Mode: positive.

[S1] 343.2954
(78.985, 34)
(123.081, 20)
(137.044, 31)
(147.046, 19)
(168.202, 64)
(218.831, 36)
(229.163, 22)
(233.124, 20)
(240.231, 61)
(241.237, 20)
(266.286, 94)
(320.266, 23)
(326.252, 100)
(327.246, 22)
The ion is C19H39N2O3+. A better scan would help confirm this. Much of the strong signal is not assigned to this ion. Elutes at 454 s. Energy setting: 15.

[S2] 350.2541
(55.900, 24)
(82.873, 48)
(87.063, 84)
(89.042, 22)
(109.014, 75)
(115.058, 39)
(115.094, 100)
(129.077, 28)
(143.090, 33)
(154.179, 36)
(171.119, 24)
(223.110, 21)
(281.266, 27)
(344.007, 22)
Unassigned. Elutes at 410 s. Energy setting: 15.

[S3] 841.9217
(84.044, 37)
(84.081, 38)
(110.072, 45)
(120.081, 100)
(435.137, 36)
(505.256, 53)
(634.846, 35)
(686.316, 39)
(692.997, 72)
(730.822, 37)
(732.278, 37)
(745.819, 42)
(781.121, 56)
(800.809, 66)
No annotation. The spectrum may be mixed. Elutes at 377 s. Energy setting: 15.

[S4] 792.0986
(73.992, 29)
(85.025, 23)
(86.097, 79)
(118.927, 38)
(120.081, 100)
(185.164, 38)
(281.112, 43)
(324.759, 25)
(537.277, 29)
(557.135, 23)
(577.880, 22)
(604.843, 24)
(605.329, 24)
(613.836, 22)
Not annotated. The spectrum may be mixed. Elutes at 417 s. Energy setting: 15.

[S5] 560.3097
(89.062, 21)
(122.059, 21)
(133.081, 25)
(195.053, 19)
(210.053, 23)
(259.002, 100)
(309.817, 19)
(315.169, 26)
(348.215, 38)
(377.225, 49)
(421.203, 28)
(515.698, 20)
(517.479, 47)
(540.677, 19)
Unknown. The spectrum may be mixed. Elutes at 406 s. Energy setting: 15.

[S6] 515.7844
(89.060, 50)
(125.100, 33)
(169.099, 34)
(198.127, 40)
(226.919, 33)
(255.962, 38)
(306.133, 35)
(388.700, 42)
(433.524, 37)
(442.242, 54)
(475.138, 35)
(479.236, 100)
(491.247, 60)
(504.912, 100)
No annotation. The spectrum may be mixed. Elutes at 390 s. Energy setting: 15.

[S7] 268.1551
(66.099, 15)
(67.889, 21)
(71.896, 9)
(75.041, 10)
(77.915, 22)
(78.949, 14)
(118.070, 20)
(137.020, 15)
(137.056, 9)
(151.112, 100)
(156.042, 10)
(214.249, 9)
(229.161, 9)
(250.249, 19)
No annotation. The spectrum may be mixed. Elutes at 443 s. Energy setting: 15.

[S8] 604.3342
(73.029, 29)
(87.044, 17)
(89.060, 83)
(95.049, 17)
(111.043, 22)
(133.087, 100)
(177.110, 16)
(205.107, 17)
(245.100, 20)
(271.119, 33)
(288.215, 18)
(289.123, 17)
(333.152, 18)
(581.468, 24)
Unassigned. Elutes at 405 s. Energy setting: 15.

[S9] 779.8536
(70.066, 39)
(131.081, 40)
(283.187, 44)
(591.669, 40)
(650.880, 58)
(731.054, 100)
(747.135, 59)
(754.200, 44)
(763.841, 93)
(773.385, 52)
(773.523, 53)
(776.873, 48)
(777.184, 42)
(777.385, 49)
Unassigned. The spectrum may be mixed. Elutes at 415 s. Energy setting: 15.

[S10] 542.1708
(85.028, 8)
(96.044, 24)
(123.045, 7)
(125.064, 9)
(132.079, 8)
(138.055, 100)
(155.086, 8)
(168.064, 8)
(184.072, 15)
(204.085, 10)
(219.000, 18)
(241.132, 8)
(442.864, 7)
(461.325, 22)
Ion formula probably C20H32NO16+. Likely class: Organooxygen compounds. (p = 0.60). Elutes at 406 s. Energy setting: 15.
Peaks: 85.028 C4H5O2+; 96.044 C5H6NO+; 123.045 C7H7O2+; 138.055 C7H8NO2+; 155.086 C12H11+; 219.000 C3H7O11+

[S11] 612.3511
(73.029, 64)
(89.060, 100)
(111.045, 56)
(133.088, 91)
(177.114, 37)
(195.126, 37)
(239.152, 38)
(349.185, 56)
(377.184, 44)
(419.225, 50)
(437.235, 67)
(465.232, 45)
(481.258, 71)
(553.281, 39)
Candidate ion formulas, none certain: C35H50NO8+, score 0.20. Mass differences fit C3H9N to 553.281. The spectrum may be mixed. Elutes at 393 s. Energy setting: 15.

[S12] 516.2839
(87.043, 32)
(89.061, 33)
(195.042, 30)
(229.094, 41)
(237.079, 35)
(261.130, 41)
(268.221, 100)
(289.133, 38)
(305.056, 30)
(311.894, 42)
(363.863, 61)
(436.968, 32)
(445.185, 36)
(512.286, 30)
Unassigned. The spectrum may be mixed. Elutes at 402 s. Energy setting: 15.

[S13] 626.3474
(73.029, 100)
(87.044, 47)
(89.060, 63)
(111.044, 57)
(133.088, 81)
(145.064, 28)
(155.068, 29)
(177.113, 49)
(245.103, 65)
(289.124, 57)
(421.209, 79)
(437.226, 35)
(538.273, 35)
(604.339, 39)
Not annotated. The spectrum may be mixed. Elutes at 407 s. Energy setting: 15.

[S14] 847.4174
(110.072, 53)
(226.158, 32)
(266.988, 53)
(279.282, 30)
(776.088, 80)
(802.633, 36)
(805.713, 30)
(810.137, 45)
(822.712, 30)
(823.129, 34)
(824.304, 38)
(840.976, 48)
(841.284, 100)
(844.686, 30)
Unknown. The spectrum may be mixed. Elutes at 395 s. Energy setting: 15.

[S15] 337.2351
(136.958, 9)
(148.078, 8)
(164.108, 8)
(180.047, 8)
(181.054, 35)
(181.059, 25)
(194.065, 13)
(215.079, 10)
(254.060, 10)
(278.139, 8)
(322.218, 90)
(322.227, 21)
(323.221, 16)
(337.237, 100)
No annotation. Elutes at 433 s. Energy setting: 15.

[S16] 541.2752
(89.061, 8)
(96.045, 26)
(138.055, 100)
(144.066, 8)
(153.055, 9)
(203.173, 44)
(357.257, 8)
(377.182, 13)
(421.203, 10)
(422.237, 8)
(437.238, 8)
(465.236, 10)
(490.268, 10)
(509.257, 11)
No confident match or formula. The spectrum may be mixed. Elutes at 402 s. Energy setting: 15.

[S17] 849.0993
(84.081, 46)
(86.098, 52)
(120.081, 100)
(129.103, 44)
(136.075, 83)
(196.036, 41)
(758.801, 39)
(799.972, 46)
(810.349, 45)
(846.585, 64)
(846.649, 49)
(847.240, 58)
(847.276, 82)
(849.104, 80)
Unknown. The spectrum may be mixed. Elutes at 380 s. Energy setting: 15.

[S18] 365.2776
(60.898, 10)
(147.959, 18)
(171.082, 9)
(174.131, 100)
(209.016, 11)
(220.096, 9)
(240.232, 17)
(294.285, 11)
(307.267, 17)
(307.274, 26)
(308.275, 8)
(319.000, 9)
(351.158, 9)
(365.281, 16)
The ion is C19H38N2NaO3+. A better scan would help confirm this. Much of the strong signal is not assigned to this ion. Elutes at 453 s. Energy setting: 15.

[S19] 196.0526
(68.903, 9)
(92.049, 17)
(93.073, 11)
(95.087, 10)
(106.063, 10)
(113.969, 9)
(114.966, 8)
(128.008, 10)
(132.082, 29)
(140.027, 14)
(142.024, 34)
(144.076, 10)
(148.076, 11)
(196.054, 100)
No annotation. Elutes at 423 s. Energy setting: 15.

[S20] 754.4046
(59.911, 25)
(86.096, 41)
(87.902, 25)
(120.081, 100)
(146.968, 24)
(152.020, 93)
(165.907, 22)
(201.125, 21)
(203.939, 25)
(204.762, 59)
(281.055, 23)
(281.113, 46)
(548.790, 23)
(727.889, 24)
No confident match or formula. The spectrum may be mixed. Elutes at 414 s. Energy setting: 15.

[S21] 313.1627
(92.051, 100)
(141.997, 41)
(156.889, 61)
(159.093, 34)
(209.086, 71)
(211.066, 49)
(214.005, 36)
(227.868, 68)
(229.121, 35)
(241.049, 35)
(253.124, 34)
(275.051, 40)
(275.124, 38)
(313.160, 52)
No annotation. Elutes at 432 s. Energy setting: 15.

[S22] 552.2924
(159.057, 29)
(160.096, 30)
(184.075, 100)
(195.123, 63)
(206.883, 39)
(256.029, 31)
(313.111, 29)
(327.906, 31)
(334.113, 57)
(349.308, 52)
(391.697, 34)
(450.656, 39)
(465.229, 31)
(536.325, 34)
Not annotated. Elutes at 420 s. Energy setting: 15.

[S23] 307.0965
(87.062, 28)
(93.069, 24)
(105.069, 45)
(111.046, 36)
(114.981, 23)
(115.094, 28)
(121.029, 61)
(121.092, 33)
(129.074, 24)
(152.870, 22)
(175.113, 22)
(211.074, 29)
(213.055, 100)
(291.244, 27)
No confident match or formula. The spectrum may be mixed. Elutes at 436 s. Energy setting: 15.

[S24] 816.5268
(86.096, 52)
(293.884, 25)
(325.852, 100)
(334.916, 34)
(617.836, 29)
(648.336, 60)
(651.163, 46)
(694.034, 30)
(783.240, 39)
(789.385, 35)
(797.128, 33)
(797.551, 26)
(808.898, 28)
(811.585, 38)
No annotation. The spectrum may be mixed. Elutes at 382 s. Energy setting: 15.

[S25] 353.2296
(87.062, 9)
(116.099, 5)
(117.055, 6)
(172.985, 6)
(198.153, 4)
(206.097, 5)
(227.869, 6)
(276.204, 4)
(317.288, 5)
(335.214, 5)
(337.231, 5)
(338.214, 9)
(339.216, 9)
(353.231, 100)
Ion formula probably C18H34NaO5+. A better scan would help confirm this. Elutes at 425 s. Energy setting: 15.

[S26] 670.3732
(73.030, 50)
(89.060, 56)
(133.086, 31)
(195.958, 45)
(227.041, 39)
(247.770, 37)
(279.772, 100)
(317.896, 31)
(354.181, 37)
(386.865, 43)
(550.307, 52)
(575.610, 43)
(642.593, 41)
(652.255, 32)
Not annotated. The spectrum may be mixed. Elutes at 410 s. Energy setting: 15.

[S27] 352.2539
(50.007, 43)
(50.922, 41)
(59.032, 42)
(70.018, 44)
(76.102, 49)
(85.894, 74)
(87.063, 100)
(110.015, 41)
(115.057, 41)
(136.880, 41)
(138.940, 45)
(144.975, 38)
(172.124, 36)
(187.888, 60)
Unassigned. Elutes at 435 s. Energy setting: 15.

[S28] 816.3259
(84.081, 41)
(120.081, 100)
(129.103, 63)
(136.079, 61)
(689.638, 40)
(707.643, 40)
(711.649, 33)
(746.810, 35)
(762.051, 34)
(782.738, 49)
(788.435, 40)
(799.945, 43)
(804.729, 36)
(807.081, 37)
No confident match or formula. The spectrum may be mixed. Elutes at 376 s. Energy setting: 15.

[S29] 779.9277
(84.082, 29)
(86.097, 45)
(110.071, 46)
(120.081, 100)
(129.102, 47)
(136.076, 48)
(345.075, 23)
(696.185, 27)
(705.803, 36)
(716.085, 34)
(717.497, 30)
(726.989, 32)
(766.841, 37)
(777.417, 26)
Not annotated. The spectrum may be mixed. Elutes at 376 s. Energy setting: 15.

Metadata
Instrument: Waters SYNAPT G2-S
